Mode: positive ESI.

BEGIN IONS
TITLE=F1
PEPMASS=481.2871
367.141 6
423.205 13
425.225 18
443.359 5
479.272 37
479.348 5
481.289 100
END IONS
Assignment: Ion C32H37N2O2+, likely [M+H]+ of C32H36N2O2; structure open. RT = 8.3 min

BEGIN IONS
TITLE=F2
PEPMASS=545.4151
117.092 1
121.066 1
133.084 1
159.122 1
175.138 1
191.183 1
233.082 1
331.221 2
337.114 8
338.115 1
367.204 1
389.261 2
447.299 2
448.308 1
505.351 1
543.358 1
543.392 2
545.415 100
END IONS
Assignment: Tentative composition C32H58NaO5+. Another ion of the same compound would help confirm this. RT = 8.0 min

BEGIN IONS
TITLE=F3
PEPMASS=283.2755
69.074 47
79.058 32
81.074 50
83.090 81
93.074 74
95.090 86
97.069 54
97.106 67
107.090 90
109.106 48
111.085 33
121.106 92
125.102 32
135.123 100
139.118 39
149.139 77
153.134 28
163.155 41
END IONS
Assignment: No confident match or formula. RT = 7.2 min

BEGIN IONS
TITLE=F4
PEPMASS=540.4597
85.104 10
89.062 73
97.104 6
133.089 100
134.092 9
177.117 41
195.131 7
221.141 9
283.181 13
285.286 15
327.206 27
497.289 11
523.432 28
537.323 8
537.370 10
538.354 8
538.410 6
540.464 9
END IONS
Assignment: Tentative composition C32H62NO5+. A better scan would help confirm this. RT = 8.1 min

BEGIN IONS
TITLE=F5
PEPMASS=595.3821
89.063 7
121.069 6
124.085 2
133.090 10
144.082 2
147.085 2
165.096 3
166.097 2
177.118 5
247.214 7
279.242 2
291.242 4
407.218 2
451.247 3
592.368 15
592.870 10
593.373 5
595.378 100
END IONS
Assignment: Tentative composition C31H56NaO9+. A better scan would help confirm this. RT = 7.0 min

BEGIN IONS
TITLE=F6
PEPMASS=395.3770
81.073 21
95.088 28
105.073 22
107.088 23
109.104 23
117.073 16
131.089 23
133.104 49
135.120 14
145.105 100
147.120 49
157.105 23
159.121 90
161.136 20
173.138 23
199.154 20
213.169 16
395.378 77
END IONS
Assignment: Small ions: 95.088 C7H11+. RT = 7.8 min

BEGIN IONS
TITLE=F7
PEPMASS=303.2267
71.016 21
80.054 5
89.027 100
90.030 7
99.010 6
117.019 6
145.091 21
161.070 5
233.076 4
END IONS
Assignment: Small ions: 99.010 C4H3O3+. Ranked ion formulas (unconfirmed): C15H31N2O4+, score 0.12. RT = 7.5 min

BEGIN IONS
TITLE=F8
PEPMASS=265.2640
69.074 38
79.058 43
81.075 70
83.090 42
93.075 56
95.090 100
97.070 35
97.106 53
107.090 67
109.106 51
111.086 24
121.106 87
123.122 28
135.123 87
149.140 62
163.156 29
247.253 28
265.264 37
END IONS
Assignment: Tentative composition C17H33N2+. Much of the strong signal is not assigned to this ion. RT = 7.2 min

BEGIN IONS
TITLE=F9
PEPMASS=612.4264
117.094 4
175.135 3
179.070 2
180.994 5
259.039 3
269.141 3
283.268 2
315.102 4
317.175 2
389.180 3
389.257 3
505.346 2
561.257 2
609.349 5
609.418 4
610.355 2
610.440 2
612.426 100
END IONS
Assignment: Unknown. RT = 8.4 min

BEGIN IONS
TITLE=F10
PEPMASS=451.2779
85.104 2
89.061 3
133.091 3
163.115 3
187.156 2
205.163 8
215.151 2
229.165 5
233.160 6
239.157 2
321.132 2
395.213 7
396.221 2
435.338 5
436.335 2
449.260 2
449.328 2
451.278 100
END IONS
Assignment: Small ions: 89.061 C4H9O2+. Possible markers: 89.061 (polyethylene glycol unit). RT = 7.9 min

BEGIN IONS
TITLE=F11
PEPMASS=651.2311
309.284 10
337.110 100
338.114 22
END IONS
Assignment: Ranked ion formulas (unconfirmed): C31H39O15+, score 0.39. RT = 8.6 min

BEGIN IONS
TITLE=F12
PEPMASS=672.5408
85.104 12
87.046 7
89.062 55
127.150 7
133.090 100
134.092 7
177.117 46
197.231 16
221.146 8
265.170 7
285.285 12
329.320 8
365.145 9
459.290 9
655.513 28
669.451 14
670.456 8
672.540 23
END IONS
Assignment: Tentative composition C38H74NO8+. A better scan would help confirm this. RT = 8.0 min.
Peaks:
  672.540: C38H74NO8+ (precursor)
  655.513: C38H71O8+ (loss of NH3)
  329.320: C24H41+
  127.150: C9H19+
  87.046: C4H7O2+

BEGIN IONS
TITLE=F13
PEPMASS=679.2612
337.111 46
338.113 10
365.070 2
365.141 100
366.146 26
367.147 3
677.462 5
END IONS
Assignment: Ranked ion formulas (unconfirmed): C33H43O15+, score 0.47. RT = 8.7 min

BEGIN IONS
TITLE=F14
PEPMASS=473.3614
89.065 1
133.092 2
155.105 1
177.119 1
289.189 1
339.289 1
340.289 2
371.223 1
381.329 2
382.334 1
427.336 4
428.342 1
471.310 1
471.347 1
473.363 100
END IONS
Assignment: Tentative composition C30H49O4+. A better scan would help confirm this. RT = 7.1 min

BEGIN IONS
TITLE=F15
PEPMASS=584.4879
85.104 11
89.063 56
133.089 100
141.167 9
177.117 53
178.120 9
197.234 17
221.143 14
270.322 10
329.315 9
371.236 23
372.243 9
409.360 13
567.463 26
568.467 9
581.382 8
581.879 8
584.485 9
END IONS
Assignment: Mass differences fit NH3 to 567.463. RT = 7.9 min

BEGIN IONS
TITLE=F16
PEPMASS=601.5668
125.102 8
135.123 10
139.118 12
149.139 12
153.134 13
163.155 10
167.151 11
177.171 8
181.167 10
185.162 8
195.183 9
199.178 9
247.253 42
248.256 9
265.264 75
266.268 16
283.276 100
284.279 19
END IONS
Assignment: Small ions: 163.155 C6H19N4O+, 149.139 C5H17N4O+. RT = 7.2 min

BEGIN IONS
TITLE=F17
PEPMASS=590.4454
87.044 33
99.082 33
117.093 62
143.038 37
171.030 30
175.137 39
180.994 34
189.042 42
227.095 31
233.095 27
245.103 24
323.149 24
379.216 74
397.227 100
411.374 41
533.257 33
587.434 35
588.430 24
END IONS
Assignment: Small ions: 117.093 C6H13O2+, 87.044 C4H7O2+. Ranked ion formulas (unconfirmed): C35H60NO6+, score 0.19. RT = 8.4 min

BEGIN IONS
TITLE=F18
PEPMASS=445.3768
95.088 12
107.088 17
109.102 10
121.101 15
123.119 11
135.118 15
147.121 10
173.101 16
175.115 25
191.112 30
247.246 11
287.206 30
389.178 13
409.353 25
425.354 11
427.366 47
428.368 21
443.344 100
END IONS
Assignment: Mass differences fit H2O to 427.366. Small ions: 123.119 C9H15+, 107.088 C8H11+, 95.088 C7H11+. RT = 8.3 min

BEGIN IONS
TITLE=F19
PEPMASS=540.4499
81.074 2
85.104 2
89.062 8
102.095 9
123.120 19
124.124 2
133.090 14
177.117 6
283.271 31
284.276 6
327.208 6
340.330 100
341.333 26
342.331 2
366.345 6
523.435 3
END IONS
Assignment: Tentative composition C28H62NO8+. A better scan would help confirm this. Much of the strong signal is not assigned to this ion. RT = 7.8 min

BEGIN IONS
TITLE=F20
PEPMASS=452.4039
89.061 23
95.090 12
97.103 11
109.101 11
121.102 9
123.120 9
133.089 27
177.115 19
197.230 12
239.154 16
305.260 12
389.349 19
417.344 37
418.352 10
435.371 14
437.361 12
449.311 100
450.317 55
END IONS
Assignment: Small ions: 97.103 C7H13+, 89.061 C4H9O2+. Possible markers: 89.061 (polyethylene glycol unit). RT = 8.2 min

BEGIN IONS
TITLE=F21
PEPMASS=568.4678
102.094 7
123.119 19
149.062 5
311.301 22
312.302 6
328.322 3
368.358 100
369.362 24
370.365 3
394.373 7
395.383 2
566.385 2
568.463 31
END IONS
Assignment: Small ions: 123.119 C9H15+, 102.094 C5H12NO+. Ranked ion formulas (unconfirmed): C32H62N3O5+, score 0.08. RT = 8.7 min

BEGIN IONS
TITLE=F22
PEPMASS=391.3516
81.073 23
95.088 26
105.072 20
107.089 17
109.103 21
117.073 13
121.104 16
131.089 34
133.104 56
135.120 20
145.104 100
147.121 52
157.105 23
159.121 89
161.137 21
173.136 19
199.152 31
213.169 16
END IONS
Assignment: Small ions: 109.103 C8H13+, 95.088 C7H11+. RT = 7.9 min

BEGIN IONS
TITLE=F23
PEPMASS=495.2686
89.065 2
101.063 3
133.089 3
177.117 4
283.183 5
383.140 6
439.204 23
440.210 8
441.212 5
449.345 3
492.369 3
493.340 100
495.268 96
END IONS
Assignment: Tentative composition C30H40O4P+. A better scan would help confirm this. RT = 8.1 min

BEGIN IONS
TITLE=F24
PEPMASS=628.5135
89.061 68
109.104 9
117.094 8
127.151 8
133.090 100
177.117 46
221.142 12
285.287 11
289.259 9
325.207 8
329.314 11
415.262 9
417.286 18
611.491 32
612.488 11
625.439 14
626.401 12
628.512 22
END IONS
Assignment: Mass differences fit NH3 to 611.491. Small ions: 127.151 C9H19+, 89.061 C4H9O2+. Possible markers: 89.061 (polyethylene glycol unit). RT = 8.1 min

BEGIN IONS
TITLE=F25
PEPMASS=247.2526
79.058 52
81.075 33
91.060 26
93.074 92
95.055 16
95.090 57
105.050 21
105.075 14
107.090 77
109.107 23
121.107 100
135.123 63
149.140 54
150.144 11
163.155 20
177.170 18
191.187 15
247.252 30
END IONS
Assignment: Unassigned. RT = 7.2 min

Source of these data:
Species: Homo sapiens
Mass spectrometer: maXis
Preparation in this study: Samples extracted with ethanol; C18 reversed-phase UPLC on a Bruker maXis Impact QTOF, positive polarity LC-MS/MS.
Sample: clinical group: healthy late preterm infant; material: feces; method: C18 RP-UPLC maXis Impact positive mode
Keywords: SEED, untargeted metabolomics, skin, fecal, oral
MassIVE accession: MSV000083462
